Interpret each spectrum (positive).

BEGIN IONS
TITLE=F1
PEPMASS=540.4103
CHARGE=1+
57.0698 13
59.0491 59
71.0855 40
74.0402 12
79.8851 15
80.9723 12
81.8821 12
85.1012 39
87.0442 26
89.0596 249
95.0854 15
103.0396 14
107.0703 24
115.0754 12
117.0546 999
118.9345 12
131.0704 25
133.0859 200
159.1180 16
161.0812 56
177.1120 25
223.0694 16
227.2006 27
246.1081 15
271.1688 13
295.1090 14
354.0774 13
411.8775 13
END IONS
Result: [M+NH4]+ of C27H54O9; probably CCCCCCCCCCCCOCCOCCOCCOCCOCCOCCOCC(=O)OC or a near isomer. Likely class: Carboxylic acids and derivatives. Confidence 0.75. It comes off at 20.1 min.
Chance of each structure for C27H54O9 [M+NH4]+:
- CCCCCCCCCCCCOCCOCCOCCOCCOCCOCCOCC(=O)OC: 0.75
- not listed: 0.25
Peak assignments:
- m/z 59.0491 C3H7O+
- m/z 89.0596 C4H9O2+
- m/z 117.0546 C5H9O3+
- m/z 133.0859 C6H13O3+
- m/z 161.0812 C7H13O4+

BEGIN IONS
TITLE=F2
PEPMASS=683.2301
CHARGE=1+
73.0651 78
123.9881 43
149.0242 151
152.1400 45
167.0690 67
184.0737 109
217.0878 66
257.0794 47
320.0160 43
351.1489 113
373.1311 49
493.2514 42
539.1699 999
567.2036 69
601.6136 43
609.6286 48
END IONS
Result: Best ion formula, uncertain: C33H40NaO14+. This scan alone may not settle the call. Confidence 0.75. It comes off at 19.3 min.
Peak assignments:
- m/z 73.0651 C4H9O+
- m/z 149.0242 C8H5O3+
- m/z 184.0737 C9H12O4+•
- m/z 539.1699 C32H27O8+
- m/z 567.2036 C25H36NaO13+

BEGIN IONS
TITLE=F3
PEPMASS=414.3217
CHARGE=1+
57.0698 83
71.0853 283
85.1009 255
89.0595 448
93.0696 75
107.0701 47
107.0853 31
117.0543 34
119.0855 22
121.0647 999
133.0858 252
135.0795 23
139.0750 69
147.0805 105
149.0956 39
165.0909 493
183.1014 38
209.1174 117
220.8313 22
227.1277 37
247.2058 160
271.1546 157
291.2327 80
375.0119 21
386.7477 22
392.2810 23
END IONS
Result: Tentatively nonoxynol 4, CCCCCCCCCc1ccc(OCCOCCOCCOCCO)cc1 or a related isomer (C23H40O5, [M+NH4]+). Confidence 0.51. It comes off at 19.5 min.
Chance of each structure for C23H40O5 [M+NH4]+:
- CCCCCCC(C)(C)c1ccc(OCCOCCOCCOCCO)cc1: 0.30
- nonoxynol 4, CCCCCCCCCc1ccc(OCCOCCOCCOCCO)cc1: 0.15
- not listed: 0.55
Peak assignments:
- m/z 57.0698 C4H9+
- m/z 71.0853 C5H11+
- m/z 85.1009 C6H13+
- m/z 93.0696 C7H9+
- m/z 107.0701 C4H11O3+
- m/z 121.0647 C8H9O+
- m/z 139.0750 C8H11O2+
- m/z 147.0805 C10H11O+
- m/z 165.0909 C10H13O2+
- m/z 209.1174 C12H17O3+
- m/z 271.1546 C14H23O5+

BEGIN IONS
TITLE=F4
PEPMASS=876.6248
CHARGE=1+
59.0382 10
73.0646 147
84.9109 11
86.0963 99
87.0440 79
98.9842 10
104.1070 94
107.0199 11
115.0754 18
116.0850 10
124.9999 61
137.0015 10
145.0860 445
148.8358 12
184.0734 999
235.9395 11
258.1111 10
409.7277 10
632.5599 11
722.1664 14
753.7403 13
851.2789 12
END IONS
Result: By mass alone: 145.0860 C7H13O3+, 104.1070 C5H14NO+, 87.0440 C4H7O2+, 86.0963 C5H12N+, 73.0646 C4H9O+. No confident formula. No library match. It comes off at 19.9 min.

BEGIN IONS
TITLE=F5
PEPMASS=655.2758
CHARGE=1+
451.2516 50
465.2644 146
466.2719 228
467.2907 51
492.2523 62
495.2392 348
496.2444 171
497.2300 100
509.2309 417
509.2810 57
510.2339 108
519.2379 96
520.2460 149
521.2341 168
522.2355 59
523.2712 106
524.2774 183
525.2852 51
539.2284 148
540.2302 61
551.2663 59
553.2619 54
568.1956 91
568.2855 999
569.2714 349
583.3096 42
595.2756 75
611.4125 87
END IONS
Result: Best ion formula, uncertain: C36H39N4O8+. This scan alone may not settle the call. Confidence 0.72. It comes off at 19.9 min.
Peak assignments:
- m/z 466.2719 C30H34N4O+•
- m/z 492.2523 C33H34NO3+
- m/z 497.2300 C30H31N3O4+•
- m/z 509.2810 C33H37N2O3+
- m/z 521.2341 C35H29N4O+
- m/z 523.2712 C32H35N4O3+
- m/z 524.2774 C32H36N4O3+•
- m/z 525.2852 C32H37N4O3+
- m/z 539.2284 C31H31N4O5+
- m/z 568.1956 C33H30NO8+ (loss of C3H9N3)

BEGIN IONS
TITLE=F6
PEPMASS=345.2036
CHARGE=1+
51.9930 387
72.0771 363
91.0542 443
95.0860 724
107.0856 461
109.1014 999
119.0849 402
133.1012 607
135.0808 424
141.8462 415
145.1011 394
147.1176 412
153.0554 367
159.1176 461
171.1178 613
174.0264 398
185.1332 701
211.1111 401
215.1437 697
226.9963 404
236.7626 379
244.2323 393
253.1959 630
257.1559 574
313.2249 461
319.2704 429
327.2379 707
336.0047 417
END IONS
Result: Likely formula C19H30O4 ([M+Na]+, ion C19H30NaO4+). This scan alone may not settle the call. Confidence 0.78. It comes off at 20.0 min.
Chance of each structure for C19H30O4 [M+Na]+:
- Rapanone, CCCCCCCCCCCCCC1=C(O)C(=O)C=C(O)C1=O: 0.28
- CC(C)CCC1C(=O)OC2OC3(C)CCC4C(C)CCC1C24O3: 0.03
- not listed: 0.69
Peak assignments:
- m/z 91.0542 C7H7+
- m/z 95.0860 C7H11+
- m/z 107.0856 C8H11+
- m/z 109.1014 C8H13+
- m/z 119.0849 C9H11+
- m/z 133.1012 C10H13+
- m/z 135.0808 C9H11O+
- m/z 145.1011 C11H13+
- m/z 147.1176 C11H15+
- m/z 153.0554 C8H9O3+
- m/z 159.1176 C12H15+
- m/z 185.1332 C14H17+
- m/z 215.1437 C15H19O+
- m/z 253.1959 C19H25+ (loss of H5NaO4)

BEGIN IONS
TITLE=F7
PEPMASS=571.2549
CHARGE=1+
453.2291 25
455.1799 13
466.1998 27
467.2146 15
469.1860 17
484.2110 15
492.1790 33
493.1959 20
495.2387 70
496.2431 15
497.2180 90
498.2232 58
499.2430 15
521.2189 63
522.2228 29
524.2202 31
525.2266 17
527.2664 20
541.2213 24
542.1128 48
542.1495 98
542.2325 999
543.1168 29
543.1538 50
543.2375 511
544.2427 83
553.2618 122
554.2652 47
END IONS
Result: Composition C32H35N4O6+; not identified further. This scan alone may not settle the call. It comes off at 20.0 min.

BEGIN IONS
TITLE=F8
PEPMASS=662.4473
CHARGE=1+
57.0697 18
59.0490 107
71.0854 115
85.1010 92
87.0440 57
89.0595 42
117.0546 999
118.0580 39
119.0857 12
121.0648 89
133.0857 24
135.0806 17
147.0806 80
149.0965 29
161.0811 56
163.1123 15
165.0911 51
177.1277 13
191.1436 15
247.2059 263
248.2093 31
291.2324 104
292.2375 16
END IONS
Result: Tentatively CCCCCCCCCc1ccc(OCCOCCOCCOCCOCCOCCOCCOCCOCC(=O)OC)cc1 or a related isomer (C34H60O11, [M+NH4]+). Confidence 0.53. It comes off at 20.1 min.
Chance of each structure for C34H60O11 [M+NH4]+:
- CCCCCCCCCc1ccc(OCCOCCOCCOCCOCCOCCOCCOCCOCC(=O)OC)cc1: 0.40
- CCCCCCCCCc1ccc(OCCOCCOCCOCCOCCOCCOCCOCCOCCC(=O)O)cc1: 0.05
- CCC(C)(C)CC(C)(C)c1ccc(OCCOCCOCCOCCOCCOCCOCCOCCOCC(=O)OC)cc1 (in silico): 0.03
- not listed: 0.52
Peak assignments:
- m/z 59.0490 C3H7O+
- m/z 71.0854 C5H11+
- m/z 85.1010 C6H13+
- m/z 87.0440 C4H7O2+
- m/z 89.0595 C4H9O2+
- m/z 117.0546 C5H9O3+
- m/z 121.0648 C8H9O+
- m/z 147.0806 C10H11O+
- m/z 161.0811 C7H13O4+
- m/z 165.0911 C10H13O2+
- m/z 247.2059 C17H27O+
- m/z 291.2324 C19H31O2+

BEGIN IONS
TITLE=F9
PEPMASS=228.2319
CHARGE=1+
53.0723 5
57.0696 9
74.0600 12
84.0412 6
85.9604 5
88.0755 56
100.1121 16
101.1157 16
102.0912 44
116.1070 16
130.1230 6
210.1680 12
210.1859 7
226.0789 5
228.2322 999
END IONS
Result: [M+H]+ of C14H29NO; probably Tetradecanamide, CCCCCCCCCCCCCC(N)=O or a near isomer. Likely class: Fatty Acyls. Confidence 0.79. It comes off at 19.3 min.
Chance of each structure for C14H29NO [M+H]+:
- Tetradecanamide, CCCCCCCCCCCCCC(N)=O: 0.79
- not listed: 0.21
Peak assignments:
- m/z 57.0696 C4H9+
- m/z 74.0600 C3H8NO+
- m/z 88.0755 C4H10NO+
- m/z 100.1121 C6H14N+
- m/z 102.0912 C5H12NO+
- m/z 116.1070 C6H14NO+
- m/z 130.1230 C7H16NO+ (loss of C7H14)
- m/z 228.2322 C14H30NO+ (precursor)

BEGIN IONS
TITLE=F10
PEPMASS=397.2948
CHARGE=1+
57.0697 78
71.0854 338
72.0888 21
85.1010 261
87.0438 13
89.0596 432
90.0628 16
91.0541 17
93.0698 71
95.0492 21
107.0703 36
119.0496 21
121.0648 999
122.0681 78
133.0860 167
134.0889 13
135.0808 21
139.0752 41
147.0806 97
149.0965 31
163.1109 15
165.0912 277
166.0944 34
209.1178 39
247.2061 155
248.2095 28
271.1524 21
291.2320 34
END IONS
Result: Tentatively nonoxynol 4, CCCCCCCCCc1ccc(OCCOCCOCCOCCO)cc1 or a related isomer (C23H40O5, [M+H]+). Confidence 0.51. It comes off at 19.5 min.
Chance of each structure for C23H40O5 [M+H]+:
- CCCCCCC(C)(C)c1ccc(OCCOCCOCCOCCO)cc1: 0.17
- nonoxynol 4, CCCCCCCCCc1ccc(OCCOCCOCCOCCO)cc1: 0.15
- not listed: 0.68
Peak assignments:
- m/z 57.0697 C4H9+
- m/z 71.0854 C5H11+
- m/z 85.1010 C6H13+
- m/z 93.0698 C7H9+
- m/z 121.0648 C8H9O+
- m/z 139.0752 C8H11O2+
- m/z 147.0806 C10H11O+
- m/z 165.0912 C10H13O2+
- m/z 247.2061 C17H27O+

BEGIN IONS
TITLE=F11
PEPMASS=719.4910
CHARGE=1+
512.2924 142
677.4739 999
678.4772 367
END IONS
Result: Best ion formula, uncertain: C36H72NaO12+. This ion alone may not settle the call. It comes off at 19.6 min.

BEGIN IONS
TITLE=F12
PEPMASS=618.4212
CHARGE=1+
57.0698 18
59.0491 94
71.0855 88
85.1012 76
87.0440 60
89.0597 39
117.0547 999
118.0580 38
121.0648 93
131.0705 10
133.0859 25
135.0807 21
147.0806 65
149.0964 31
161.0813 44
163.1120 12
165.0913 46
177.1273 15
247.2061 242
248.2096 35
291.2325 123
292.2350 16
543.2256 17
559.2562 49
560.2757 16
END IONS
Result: Tentatively CCCCCCCCCc1ccc(OCCOCCOCCOCCOCCOCCOCCOCC(=O)OC)cc1 or a related isomer (C32H56O10, [M+NH4]+). Likely class: Phenol ethers. Confidence 0.53. It comes off at 20.1 min.
Chance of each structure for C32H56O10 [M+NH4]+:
- CCCCCCCCCc1ccc(OCCOCCOCCOCCOCCOCCOCCOCC(=O)OC)cc1: 0.35
- CCCCCCCCCc1ccc(OCCOCCOCCOCCOCCOCCOCCOCCC(=O)O)cc1: 0.07
- not listed: 0.58
Peak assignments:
- m/z 59.0491 C3H7O+
- m/z 71.0855 C5H11+
- m/z 85.1012 C6H13+
- m/z 87.0440 C4H7O2+
- m/z 117.0547 C5H9O3+
- m/z 121.0648 C8H9O+
- m/z 147.0806 C10H11O+
- m/z 161.0813 C7H13O4+
- m/z 165.0913 C10H13O2+
- m/z 247.2061 C17H27O+
- m/z 291.2325 C19H31O2+

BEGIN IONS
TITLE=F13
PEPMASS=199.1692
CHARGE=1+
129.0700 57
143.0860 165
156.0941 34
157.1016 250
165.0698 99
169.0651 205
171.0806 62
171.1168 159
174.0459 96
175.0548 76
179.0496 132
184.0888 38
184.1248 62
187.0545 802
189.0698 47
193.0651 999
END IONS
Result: Best ion formula, uncertain: C12H23O2+. This spectrum alone may not be enough to confirm it. It comes off at 19.9 min.

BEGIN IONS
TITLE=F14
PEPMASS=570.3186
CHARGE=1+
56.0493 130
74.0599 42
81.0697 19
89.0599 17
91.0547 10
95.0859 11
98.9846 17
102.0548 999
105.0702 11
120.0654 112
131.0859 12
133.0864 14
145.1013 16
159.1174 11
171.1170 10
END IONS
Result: By mass alone: 120.0654 C4H10NO3+, 102.0548 C4H8NO2+, 56.0493 C3H6N+. Formula candidates: C29H49NO8P+, score 0.48. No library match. It comes off at 19.7 min.

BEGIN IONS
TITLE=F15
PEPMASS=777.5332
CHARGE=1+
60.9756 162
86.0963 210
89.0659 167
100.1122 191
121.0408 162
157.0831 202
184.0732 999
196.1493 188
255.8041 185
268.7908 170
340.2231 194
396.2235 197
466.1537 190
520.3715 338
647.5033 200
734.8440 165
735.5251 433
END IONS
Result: By mass alone: 100.1122 C6H14N+, 86.0963 C5H12N+. No confident formula. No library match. It comes off at 20.0 min.

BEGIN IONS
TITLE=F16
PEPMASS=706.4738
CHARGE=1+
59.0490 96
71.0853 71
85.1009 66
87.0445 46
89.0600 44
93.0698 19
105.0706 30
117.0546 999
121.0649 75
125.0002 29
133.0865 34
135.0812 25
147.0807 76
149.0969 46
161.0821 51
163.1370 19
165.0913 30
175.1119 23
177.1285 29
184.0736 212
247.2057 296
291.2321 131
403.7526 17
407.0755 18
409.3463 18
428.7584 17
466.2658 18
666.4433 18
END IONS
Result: [M+NH4]+ of C36H64O12; best candidate, uncertain: CCCCCCCCCc1ccc(OCCOCCOCCOCCOCCOCCOCCOCCOCCOCC(=O)OC)cc1. Likely class: Phenol ethers. Confidence 0.62. It comes off at 20.1 min.
Chance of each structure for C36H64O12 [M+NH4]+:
- CCCCCCCCCc1ccc(OCCOCCOCCOCCOCCOCCOCCOCCOCCOCC(=O)OC)cc1: 0.62
- CCCCCCCCCc1ccc(OCCOCCOCCOCCOCCOCCOCCOCCOCCOCCC(=O)O)cc1: 0.06
- not listed: 0.32
Peak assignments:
- m/z 59.0490 C3H7O+
- m/z 71.0853 C5H11+
- m/z 85.1009 C6H13+
- m/z 87.0445 C4H7O2+
- m/z 89.0600 C4H9O2+
- m/z 117.0546 C5H9O3+
- m/z 121.0649 C8H9O+
- m/z 147.0807 C10H11O+
- m/z 149.0969 C10H13O+
- m/z 184.0736 C9H12O4+•
- m/z 247.2057 C17H27O+
- m/z 291.2321 C19H31O2+

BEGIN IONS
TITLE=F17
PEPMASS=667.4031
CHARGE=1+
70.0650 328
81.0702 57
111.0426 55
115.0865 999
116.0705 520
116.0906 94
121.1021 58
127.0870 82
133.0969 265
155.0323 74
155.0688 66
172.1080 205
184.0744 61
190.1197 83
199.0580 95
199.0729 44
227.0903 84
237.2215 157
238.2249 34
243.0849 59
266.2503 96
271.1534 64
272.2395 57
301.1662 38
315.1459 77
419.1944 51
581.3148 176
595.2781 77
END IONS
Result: By mass alone: 172.1080 C7H14N3O2+, 133.0969 C5H13N2O2+, 127.0870 C6H11N2O+, 116.0705 C5H10NO2+, 115.0865 C5H11N2O+, 81.0702 C6H9+, 70.0650 C4H8N+. Commonly read as 70.0650 (proline immonium), though other structures fit. No confident formula. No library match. It comes off at 20.1 min.

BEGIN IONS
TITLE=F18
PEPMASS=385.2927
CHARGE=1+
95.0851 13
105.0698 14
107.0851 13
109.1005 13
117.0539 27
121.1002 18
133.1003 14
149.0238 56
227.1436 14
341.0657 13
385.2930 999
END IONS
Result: Composition C20H42NaO5+; not identified further. Likely class: Organooxygen compounds. This ion alone may not settle the call. Confidence 0.98. It comes off at 19.9 min.
Peak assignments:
- m/z 95.0851 C7H11+
- m/z 105.0698 C8H9+
- m/z 107.0851 C8H11+
- m/z 109.1005 C8H13+
- m/z 117.0539 C5H9O3+
- m/z 121.1002 C9H13+
- m/z 133.1003 C10H13+
- m/z 385.2930 C20H42NaO5+ (precursor)

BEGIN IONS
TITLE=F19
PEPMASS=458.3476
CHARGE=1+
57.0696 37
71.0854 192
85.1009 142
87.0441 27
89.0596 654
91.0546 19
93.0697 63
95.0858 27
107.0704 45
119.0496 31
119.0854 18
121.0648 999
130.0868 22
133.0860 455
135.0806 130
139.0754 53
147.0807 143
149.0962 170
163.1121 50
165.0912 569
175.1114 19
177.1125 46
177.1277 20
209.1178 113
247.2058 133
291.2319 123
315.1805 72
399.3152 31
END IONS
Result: Tentatively CCCCCCCCCc1ccc(OCCOCCOCCOCCOCCO)cc1 or a related isomer (C25H44O6, [M+NH4]+). Likely class: Benzene and substituted derivatives. Confidence 0.51. It comes off at 19.6 min.
Chance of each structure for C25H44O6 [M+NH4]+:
- CCCCCCCCCc1ccc(OCCOCCOCCOCCOCCO)cc1: 0.17
- CCCCCCC(C)(C)c1ccc(OCCOCCOCCOCCOCCO)cc1: 0.13
- not listed: 0.70
Peak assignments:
- m/z 71.0854 C5H11+
- m/z 85.1009 C6H13+
- m/z 93.0697 C7H9+
- m/z 107.0704 C4H11O3+
- m/z 121.0648 C8H9O+
- m/z 135.0806 C9H11O+
- m/z 139.0754 C8H11O2+
- m/z 147.0807 C10H11O+
- m/z 149.0962 C10H13O+
- m/z 163.1121 C11H15O+
- m/z 165.0912 C10H13O2+
- m/z 209.1178 C12H17O3+
- m/z 247.2058 C17H27O+
- m/z 315.1805 C16H27O6+

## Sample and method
Source given for the study: environmental samples
Acquired on: Q Exactive
Preparation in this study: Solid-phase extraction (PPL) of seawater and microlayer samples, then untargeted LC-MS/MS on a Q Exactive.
Extract: solid-phase extraction (PPL)
Setting: seaspray mesocosm
Material: total organic matter
Title: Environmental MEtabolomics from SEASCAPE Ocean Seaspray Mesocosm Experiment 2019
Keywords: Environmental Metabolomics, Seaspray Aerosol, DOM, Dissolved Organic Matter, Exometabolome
